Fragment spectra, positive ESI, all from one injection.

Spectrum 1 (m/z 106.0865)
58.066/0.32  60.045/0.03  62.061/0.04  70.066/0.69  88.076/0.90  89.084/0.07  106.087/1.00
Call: [M+H]+ of C4H11NO2; best candidate, uncertain: Diethanolamine, OCCNCCO. Retention time: 13.7 min. CE 30.
Candidates for C4H11NO2 [M+H]+, with the chance of each: Diethanolamine, OCCNCCO (62%) | none of these (38%)
Annotated peaks: 106.087: precursor | 88.076: C4H10NO+ (loss of H2O) | 70.066: C4H8N+ (loss of 2 H2O) | 62.061: C2H8NO+ (loss of C2H4O) | 58.066: C3H8N+ (loss of CH4O2)

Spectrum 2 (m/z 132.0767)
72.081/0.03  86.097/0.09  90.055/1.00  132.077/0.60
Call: Likely Creatine, CN(CC(=O)O)C(=N)N (C4H9N3O2, [M+H]+). Likely class: Carboxylic acids and derivatives. Retention time: 13.7 min. CE 30.
Candidates for C4H9N3O2 [M+H]+, with the chance of each: Creatine, CN(CC(=O)O)C(=N)N (87%) | none of these (13%)
Annotated peaks: 132.077: precursor | 90.055: C3H8NO2+ (loss of CH2N2)

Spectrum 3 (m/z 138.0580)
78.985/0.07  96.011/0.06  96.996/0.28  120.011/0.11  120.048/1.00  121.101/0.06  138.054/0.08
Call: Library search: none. Candidate ion formulas, none certain: C4H12NO2S+ 0.80. The first would be C4H11NO2S as [M+H]+. If C4H12NO2S+: fragment formulas: 120.048 C4H10NOS+, 96.011 CH6NO2S+, 78.985 CH3O2S+. Mass differences fit H2O to 120.048. Retention time: 13.7 min. CE 30.

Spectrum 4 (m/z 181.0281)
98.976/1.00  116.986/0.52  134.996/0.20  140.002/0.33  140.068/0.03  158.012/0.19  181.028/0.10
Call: Probably not a sample metabolite as such: calcium adduct ion, CaC6H9N2O2+. Retention time: 13.7 min. CE 30.

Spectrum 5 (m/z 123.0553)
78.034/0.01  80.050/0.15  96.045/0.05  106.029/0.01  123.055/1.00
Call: [M+H]+ of C6H6N2O; best candidate, uncertain: Nicotinamide, NC(=O)c1cccnc1. Likely class: Pyridines and derivatives. Retention time: 13.7 min. CE 30.
Candidates for C6H6N2O [M+H]+, with the chance of each: Nicotinamide, NC(=O)c1cccnc1 (65%) | none of these (35%)
Annotated peaks: 123.055: precursor | 106.029: C6H4NO+ (loss of NH3) | 96.045: C5H6NO+ (loss of HCN) | 80.050: C5H6N+ (loss of HNCO) | 78.034: C5H4N+ (loss of CH3NO)

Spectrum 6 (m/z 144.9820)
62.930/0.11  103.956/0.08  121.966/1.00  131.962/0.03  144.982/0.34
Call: Reads as inorganic or metal-containing ion. Retention time: 13.7 min. CE 30.

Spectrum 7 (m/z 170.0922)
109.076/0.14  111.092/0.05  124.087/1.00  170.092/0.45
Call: Likely 1-Methyl-L-histidine, Cn1cnc(CC(N)C(=O)O)c1 or a close isomer (C7H11N3O2, [M+H]+). Likely class: Carboxylic acids and derivatives. Retention time: 13.7 min. CE 30.
Candidates for C7H11N3O2 [M+H]+, with the chance of each: 1-Methyl-L-histidine, Cn1cnc(CC(N)C(=O)O)c1 (39%) | 3-methylhistidine, Cn1cncc1CC(N)C(=O)O (4%) | none of these (57%)
Annotated peaks: 170.092: precursor | 124.087: C6H10N3+ (loss of CH2O2) | 111.092: C6H11N2+ (loss of CHNO2) | 109.076: C6H9N2+ (loss of CH3NO2)

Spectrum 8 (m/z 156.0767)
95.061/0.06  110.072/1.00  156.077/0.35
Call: Likely histidine, NC(Cc1c[nH]cn1)C(=O)O (C6H9N3O2, [M+H]+). Likely class: Carboxylic acids and derivatives. Retention time: 13.7 min. CE 30.
Candidates for C6H9N3O2 [M+H]+, with the chance of each: histidine, NC(Cc1c[nH]cn1)C(=O)O (73%) | none of these (27%)
Annotated peaks: 156.077: precursor | 110.072: C5H8N3+ histidine immonium | 95.061: C5H7N2+ (loss of CH3NO2)

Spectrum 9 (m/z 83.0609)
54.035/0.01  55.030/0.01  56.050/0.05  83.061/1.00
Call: Best ion formula, uncertain: C4H7N2+. Likely class: Azoles. Retention time: 13.7 min. CE 30.
Candidates for C4H6N2 [M+H]+, with the chance of each: Fomepizole, Cc1cn[nH]c1 (32%) | 4-methylimidazole, Cc1cnc[nH]1 (12%) | 1-Methylimidazole, Cn1ccnc1 (4%) | 2-Methylimidazole, Cc1ncc[nH]1 (4%) | none of these (48%)
Annotated peaks: 83.061: precursor | 56.050: C3H6N+ (loss of HCN) | 55.030: C2H3N2+ (loss of C2H4) | 54.035: C3H4N+ (loss of CH3N)

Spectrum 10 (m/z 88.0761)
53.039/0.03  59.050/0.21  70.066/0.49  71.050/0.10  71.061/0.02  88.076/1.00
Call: Ion C4H10NO+, likely [M+H]+ of C4H9NO; structure open. Retention time: 13.7 min. CE 30.
Candidates for C4H9NO [M+H]+, with the chance of each: 3-aminobut-3-en-2-ol, C=C(N)C(C)O (12%) | 1-aminobut-3-en-1-ol, C=CCC(N)O (4%) | 2-methylazetidin-2-ol, CC1(O)CCN1 (4%) | none of these (80%)
Annotated peaks: 88.076: precursor | 71.050: C4H7O+ (loss of NH3) | 70.066: C4H8N+ (loss of H2O) | 59.050: C3H7O+ (loss of CH3N) | 53.039: C4H5+ (loss of H2O + NH3)

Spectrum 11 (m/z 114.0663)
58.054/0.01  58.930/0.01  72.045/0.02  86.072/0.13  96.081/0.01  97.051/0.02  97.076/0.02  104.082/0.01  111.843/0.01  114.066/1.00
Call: Tentatively Creatinine, CN1CC(=O)NC1=N or a related isomer (C4H7N3O, [M+H]+). Likely class: Carboxylic acids and derivatives. Retention time: 13.7 min. CE 30.
Candidates, with the chance of each: Creatinine, CN1CC(=O)NC1=N as [M+H]+ (37%) | Creatine, CN(CC(=O)O)C(=N)N as [M+H-H2O]+ (7%) | none of these (56%)
Annotated peaks: 114.066: precursor | 86.072: C3H8N3+ (loss of CO) | 72.045: C3H6NO+ (loss of CH2N2)

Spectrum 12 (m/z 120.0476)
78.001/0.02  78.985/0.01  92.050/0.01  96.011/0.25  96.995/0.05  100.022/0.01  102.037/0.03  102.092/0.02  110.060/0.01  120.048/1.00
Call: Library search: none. No formula scored well. Mass differences fit H2O to 102.037. Retention time: 13.7 min. CE 30.

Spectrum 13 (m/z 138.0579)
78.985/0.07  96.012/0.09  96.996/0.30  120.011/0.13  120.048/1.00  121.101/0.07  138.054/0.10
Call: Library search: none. Candidate ion formulas, none certain: C4H12NO2S+ 0.81. The first would be C4H11NO2S as [M+H]+. If C4H12NO2S+: assigned ions: 120.048 C4H10NOS+, 96.012 CH6NO2S+, 78.985 CH3O2S+. Mass differences fit H2O to 120.048. Retention time: 13.7 min. CE 30.

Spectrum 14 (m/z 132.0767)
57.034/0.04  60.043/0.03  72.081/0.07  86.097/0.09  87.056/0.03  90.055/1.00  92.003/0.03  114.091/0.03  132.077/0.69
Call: Tentatively Creatine, CN(CC(=O)O)C(=N)N or a related isomer (C4H9N3O2, [M+H]+). Likely class: Carboxylic acids and derivatives. Retention time: 13.8 min. CE 30.
Candidates for C4H9N3O2 [M+H]+, with the chance of each: Creatine, CN(CC(=O)O)C(=N)N (43%) | none of these (57%)
Annotated peaks: 132.077: precursor | 90.055: C3H8NO2+ (loss of CH2N2)

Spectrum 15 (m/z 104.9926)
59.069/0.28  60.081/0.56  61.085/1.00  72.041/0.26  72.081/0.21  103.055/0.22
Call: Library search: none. No formula scored well. The spectrum may be mixed. Retention time: 13.8 min. CE 30.

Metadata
Organism: Mus musculus
Acquired on: Thermo Q Exactive HF-X Orbitrap
Genotype: hepatic Pptc7 knockout
Extract: acetonitrile/methanol/water 4/4/2
Material: Liver
Treatment: fasting 18 h
Method: HILIC positive mode
Title: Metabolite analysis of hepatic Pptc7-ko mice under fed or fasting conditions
